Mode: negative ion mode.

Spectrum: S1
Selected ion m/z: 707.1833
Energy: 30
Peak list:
353.088 (100)(C16H17O9-) 179.035 (27)(C9H7O4-) 191.054 (26) 410.647 (3)
Composition C32H35O18-; not identified further. (p = 1.00). RT = 1.3 min

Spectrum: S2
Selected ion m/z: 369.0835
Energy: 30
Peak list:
207.051 (100)(C7H11O7-) 135.045 (87)(C8H7O2-) 109.030 (60)(C6H5O2-)
Likely formula C16H18O10 ([M-H]-, ion C16H17O10-). (p = 0.98). RT = 1.3 min.
Candidates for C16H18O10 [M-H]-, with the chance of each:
  O=C(C=Cc1ccc(O)c(O)c1)OC1CC(O)(C(=O)O)C(O)C(O)C1O: 0.22
  O=C(C=Cc1ccc(O)c(O)c1)OC1C(O)C(O)CC(O)(C(=O)O)C1O (in silico): 0.07
  other: 0.71

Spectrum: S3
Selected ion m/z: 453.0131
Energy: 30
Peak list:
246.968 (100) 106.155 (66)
Likely inorganic or metal-containing ion. This scan alone may not settle the call. (p = 0.78). RT = 1.4 min

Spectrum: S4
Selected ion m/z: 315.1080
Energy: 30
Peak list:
123.044 (100)(C7H7O2-) 153.056 (21)(C8H9O3-)
[M-H]- of C14H20O8; a weak lead is Cimidahurinine, OCCc1ccc(O)c(OC2OC(CO)C(O)C(O)C2O)c1 or something close to it. (p = 0.50). RT = 1.4 min.
Candidates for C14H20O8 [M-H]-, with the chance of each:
  2-Hydroxy-4-(2-hydroxyethyl)phenyl-beta-D-glucopyranoside, OCCc1ccc(OC2OC(CO)C(O)C(O)C2O)c(O)c1: 0.10
  Cimidahurinine, OCCc1ccc(O)c(OC2OC(CO)C(O)C(O)C2O)c1: 0.05
  other: 0.85

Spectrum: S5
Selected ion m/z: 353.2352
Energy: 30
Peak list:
191.056 (100) 135.045 (84)(C8H7O2-) 179.035 (34)(C9H7O4-) 134.037 (9) 127.040 (4)(C6H7O3-) 173.045 (4) 161.024 (4) 191.150 (3) 191.139 (2) 107.050 (2)
135.111 (2) 155.035 (2) 111.045 (2) 133.029 (1)
Composition C20H33O5-; not identified further. (p = 0.94) The spectrum may be mixed. RT = 1.4 min.
Candidates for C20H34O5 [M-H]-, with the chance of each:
  CC1CCC2(CO)C(C(=O)O)=CCCC2C1(C)CCC(CO)CCO: 0.16
  other: 0.84

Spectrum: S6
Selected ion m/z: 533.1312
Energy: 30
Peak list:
191.055 (100)(C7H11O6-) 179.034 (64)(C9H7O4-) 149.060 (45)(C9H9O2-)
Likely formula C25H26O13 ([M-H]-, ion C25H25O13-). Likely class: Organooxygen compounds. (p = 0.97). RT = 1.4 min

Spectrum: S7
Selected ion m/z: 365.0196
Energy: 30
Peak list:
210.992 (100)(C5H7O7S-) 153.019 (57)(C7H5O4-)
Composition C12H13O11S-; not identified further. (p = 0.92). RT = 1.5 min

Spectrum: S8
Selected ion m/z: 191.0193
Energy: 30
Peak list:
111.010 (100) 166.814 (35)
Composition C6H7O7-; not identified further. This scan alone may not settle the call. RT = 1.5 min

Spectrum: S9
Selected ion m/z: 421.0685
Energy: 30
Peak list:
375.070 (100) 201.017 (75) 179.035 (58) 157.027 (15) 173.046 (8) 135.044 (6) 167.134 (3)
Ranked ion formulas (unconfirmed): C12H23O12P2- (score 0.49, explains 95%); C19H18O9P- (score 0.22, explains 95%). RT = 1.5 min

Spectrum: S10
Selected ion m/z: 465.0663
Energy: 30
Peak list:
375.072 (100) 179.033 (67)(C7H6F3O2-) 135.046 (49)(C5H8FO3-) 191.057 (39)
Best ion formula, uncertain: C18H16F3O11-. Another ion of the same compound would help confirm this. (p = 0.78). RT = 1.5 min

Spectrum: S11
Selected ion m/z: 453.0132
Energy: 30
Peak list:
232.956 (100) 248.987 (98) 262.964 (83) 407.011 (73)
Likely inorganic or metal-containing ion. (p = 0.80). RT = 1.5 min

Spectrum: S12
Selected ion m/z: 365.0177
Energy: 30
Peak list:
153.019 (100)(C7H5O4-) 210.991 (46)(C5H7O7S-)
Composition C12H13O11S-; not identified further. (p = 0.92). RT = 1.6 min

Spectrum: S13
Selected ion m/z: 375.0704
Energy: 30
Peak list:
201.017 (100)(C9H6NaO4-) 179.034 (43)(C9H7O4-) 135.045 (43)(C8H7O2-) 157.026 (36)(C8H6NaO2-) 134.037 (17)(C8H6O2-•) 375.071 (12)(C16H16NaO9- (precursor)) 173.046 (9)(C7H9O5-) 161.023 (5)(C9H5O3-) 109.031 (4) 133.031 (3)
108.022 (2)
[M+Na-2H]- of C16H18O9; probably Chlorogenic Acid, O=C(C=Cc1ccc(O)c(O)c1)OC1CC(O)(C(=O)O)CC(O)C1O or a near isomer. Likely class: Cinnamic acids and derivatives. Another ion of the same compound would help confirm this. (p = 0.78). RT = 1.6 min

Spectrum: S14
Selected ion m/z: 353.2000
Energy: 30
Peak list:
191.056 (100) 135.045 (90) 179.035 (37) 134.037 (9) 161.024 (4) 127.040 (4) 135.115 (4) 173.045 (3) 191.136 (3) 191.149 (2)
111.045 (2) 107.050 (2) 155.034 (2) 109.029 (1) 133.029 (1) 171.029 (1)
Ranked ion formulas (unconfirmed): C16H33O6S- (score 0.20, explains 89%). The spectrum may be mixed. RT = 1.6 min

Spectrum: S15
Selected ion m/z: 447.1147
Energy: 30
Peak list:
152.012 (100)(C7H4O4-•) 433.866 (27) 326.969 (24)
Best ion formula, uncertain: C18H23O13-. (p = 0.67). RT = 1.6 min.
Candidates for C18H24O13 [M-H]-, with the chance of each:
  O=C(O)c1cc(OC2OC(CO)C(O)C(O)C2OC2OCC(O)(CO)C2O)ccc1O: 0.37
  other: 0.63

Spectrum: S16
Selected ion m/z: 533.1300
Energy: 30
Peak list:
191.056 (100)(C7H11O6-) 179.032 (30) 149.061 (25)(C9H9O2-) 107.700 (14)
Likely formula C25H26O13 ([M-H]-, ion C25H25O13-). Likely class: Organooxygen compounds. (p = 0.97). RT = 1.6 min

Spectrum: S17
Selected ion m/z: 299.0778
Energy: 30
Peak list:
137.025 (100)(C7H5O3-) 126.904 (34)
Likely formula C13H16O8 ([M-H]-, ion C13H15O8-). This scan alone may not settle the call. (p = 0.84). RT = 1.6 min

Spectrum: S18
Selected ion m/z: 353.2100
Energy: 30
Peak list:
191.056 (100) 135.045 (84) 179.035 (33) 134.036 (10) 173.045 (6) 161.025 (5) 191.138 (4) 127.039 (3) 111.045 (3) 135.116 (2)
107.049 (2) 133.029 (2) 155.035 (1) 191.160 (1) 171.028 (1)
Ranked ion formulas (unconfirmed): C16H34O6P- (score 0.84, explains 83%). The first would be C16H35O6P as [M-H]-. The spectrum may be mixed. RT = 1.7 min

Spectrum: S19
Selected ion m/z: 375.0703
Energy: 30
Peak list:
201.014 (100) 157.028 (95)(C8H6NaO2-) 135.044 (66)(C8H7O2-)
Composition C16H16NaO9-; not identified further. Likely class: Cinnamic acids and derivatives. Another ion of the same compound would help confirm this. (p = 0.98). RT = 1.7 min

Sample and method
Organism or sample type: Ipomoea batatas
MS platform: Shimadzu LCMS-9030
Study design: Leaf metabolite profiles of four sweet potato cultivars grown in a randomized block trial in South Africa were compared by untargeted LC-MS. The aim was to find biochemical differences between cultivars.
Sample: extract: 80% methanol; method: reversed-phase C18, negative mode, Shimadzu LCMS-9030 qTOF; material: leaves; strain: Jane
Title: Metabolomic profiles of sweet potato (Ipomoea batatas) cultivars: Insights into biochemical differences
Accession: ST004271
